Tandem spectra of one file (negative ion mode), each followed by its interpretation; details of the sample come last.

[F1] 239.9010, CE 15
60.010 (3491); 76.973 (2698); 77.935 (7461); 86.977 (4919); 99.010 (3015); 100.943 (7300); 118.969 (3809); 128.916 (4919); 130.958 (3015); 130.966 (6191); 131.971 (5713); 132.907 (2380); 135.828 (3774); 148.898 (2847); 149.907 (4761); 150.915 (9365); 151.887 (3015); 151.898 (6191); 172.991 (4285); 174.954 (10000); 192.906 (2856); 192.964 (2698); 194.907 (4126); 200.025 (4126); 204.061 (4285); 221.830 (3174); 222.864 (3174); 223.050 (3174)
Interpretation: Reads as inorganic or metal-containing ion. This scan alone may not settle the call. Estimated probability 0.77. It comes off at 13.9 min.

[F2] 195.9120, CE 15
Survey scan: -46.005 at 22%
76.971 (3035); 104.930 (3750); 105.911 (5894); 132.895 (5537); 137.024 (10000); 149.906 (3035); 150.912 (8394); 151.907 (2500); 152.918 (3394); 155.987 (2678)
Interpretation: The ion is C5HCl3NO-. This scan alone may not settle the call. Much of the strong signal is not assigned to this ion. It comes off at 13.9 min.

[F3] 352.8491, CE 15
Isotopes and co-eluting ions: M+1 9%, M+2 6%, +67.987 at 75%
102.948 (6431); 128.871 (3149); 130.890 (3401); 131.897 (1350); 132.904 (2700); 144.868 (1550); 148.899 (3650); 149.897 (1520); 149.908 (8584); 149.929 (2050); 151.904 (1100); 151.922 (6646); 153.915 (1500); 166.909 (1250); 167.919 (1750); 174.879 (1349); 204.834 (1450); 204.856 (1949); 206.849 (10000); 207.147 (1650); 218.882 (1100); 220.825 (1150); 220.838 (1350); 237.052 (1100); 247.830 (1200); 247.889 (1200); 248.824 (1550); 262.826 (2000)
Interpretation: Reads as inorganic or metal-containing ion. This scan alone may not settle the call. Estimated probability 0.78. It comes off at 13.9 min.

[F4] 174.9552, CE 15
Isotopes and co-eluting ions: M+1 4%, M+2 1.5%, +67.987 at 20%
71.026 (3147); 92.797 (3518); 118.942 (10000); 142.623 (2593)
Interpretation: Reads as inorganic or metal-containing ion. This scan alone may not settle the call. Estimated probability 0.78. It comes off at 13.9 min.

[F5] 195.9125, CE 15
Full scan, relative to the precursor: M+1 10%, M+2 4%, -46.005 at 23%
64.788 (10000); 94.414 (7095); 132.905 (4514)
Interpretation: Reads as inorganic or metal-containing ion. This scan alone may not settle the call. Estimated probability 0.78. It comes off at 14.0 min.

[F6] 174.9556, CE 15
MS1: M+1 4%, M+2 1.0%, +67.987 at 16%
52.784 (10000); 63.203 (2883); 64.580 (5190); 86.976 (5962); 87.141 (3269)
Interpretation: Reads as inorganic or metal-containing ion. This scan alone may not settle the call. Estimated probability 0.78. It comes off at 14.1 min.

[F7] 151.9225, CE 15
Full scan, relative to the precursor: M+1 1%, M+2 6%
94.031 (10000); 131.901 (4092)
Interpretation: Reads as inorganic or metal-containing ion. This scan alone may not settle the call. Estimated probability 0.65. It comes off at 14.1 min.

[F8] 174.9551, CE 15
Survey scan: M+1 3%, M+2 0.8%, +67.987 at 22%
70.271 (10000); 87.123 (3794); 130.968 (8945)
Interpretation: Reads as inorganic or metal-containing ion. This scan alone may not settle the call. Estimated probability 0.78. It comes off at 14.2 min.

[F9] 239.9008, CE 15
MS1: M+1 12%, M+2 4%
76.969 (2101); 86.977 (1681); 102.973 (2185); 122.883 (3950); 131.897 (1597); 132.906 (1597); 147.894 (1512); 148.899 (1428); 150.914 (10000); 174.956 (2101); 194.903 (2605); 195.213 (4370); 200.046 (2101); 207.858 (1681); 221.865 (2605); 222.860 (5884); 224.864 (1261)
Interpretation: Reads as inorganic or metal-containing ion. This scan alone may not settle the call. Estimated probability 0.78. It comes off at 14.2 min.

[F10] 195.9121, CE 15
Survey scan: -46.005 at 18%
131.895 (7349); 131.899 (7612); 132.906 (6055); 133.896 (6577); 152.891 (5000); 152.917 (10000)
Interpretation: Best ion formula, uncertain: C5HCl3NO-. This scan alone may not settle the call. Much of the strong signal is not assigned to this ion. It comes off at 14.3 min.

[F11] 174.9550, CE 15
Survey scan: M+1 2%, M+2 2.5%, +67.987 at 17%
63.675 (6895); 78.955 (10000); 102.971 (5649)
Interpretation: Probably not a sample metabolite as such: calcium adduct ion, CaC3H3O6-. This scan alone may not settle the call. Estimated probability 0.87. It comes off at 14.3 min.

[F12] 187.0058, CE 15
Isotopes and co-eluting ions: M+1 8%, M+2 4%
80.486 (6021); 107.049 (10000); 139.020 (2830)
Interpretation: Ion C7H7O4S-, likely [M-H]- of C7H8O4S; structure open. This scan alone may not settle the call. Estimated probability 0.79. It comes off at 14.4 min.
Assigned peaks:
- 107.049 C7H7O- (SO3 lost)
Possible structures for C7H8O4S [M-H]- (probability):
- p-Cresol sulfate, Cc1ccc(OS(=O)(=O)O)cc1, p=38%
- o-cresol sulfate, Cc1ccccc1OS(=O)(=O)O, p=5%
- none of these, p=57%

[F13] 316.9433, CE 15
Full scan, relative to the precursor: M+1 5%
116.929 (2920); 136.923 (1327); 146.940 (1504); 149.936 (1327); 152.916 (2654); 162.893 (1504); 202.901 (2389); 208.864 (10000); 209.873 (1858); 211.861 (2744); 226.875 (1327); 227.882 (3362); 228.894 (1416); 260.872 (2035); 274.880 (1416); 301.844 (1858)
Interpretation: Reads as inorganic or metal-containing ion. This scan alone may not settle the call. Estimated probability 0.73. It comes off at 14.4 min.

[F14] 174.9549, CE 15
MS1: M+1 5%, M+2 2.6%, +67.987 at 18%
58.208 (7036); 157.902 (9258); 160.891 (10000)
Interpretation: Reads as inorganic or metal-containing ion. This scan alone may not settle the call. Estimated probability 0.78. It comes off at 14.5 min.

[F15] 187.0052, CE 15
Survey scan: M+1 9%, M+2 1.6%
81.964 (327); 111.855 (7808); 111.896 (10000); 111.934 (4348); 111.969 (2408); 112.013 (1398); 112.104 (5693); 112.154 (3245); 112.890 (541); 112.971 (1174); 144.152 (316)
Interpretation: The ion is C7H7O4S-. This scan alone may not settle the call. Much of the strong signal is not assigned to this ion. It comes off at 14.5 min.

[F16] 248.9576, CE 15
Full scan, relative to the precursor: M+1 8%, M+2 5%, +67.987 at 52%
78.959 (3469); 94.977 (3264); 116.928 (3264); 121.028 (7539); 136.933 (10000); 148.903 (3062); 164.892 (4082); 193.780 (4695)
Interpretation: Reads as inorganic or metal-containing ion. This scan alone may not settle the call. Estimated probability 0.78. It comes off at 14.6 min.

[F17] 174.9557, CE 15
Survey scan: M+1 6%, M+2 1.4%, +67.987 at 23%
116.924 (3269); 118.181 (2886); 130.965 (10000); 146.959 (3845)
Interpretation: Reads as inorganic or metal-containing ion. This scan alone may not settle the call. Estimated probability 0.78. It comes off at 14.7 min.

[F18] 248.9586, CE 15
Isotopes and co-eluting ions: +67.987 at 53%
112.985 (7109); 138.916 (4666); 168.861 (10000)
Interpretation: Reads as inorganic or metal-containing ion. This scan alone may not settle the call. Estimated probability 0.78. It comes off at 14.7 min.

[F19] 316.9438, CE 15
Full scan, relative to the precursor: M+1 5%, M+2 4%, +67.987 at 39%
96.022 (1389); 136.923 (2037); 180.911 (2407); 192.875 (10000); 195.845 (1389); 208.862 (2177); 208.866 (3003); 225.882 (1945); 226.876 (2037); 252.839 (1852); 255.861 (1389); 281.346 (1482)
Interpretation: Reads as inorganic or metal-containing ion. This scan alone may not settle the call. Estimated probability 0.77. It comes off at 14.9 min.

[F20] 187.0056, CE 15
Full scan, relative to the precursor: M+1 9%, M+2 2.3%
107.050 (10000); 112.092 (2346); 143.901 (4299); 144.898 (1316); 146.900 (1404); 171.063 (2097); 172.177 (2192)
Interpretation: Best ion formula, uncertain: C7H7O4S-. This scan alone may not settle the call. Much of the strong signal is not assigned to this ion. It comes off at 14.9 min.

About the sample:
Mass spectrometer: Waters SYNAPT G2-S
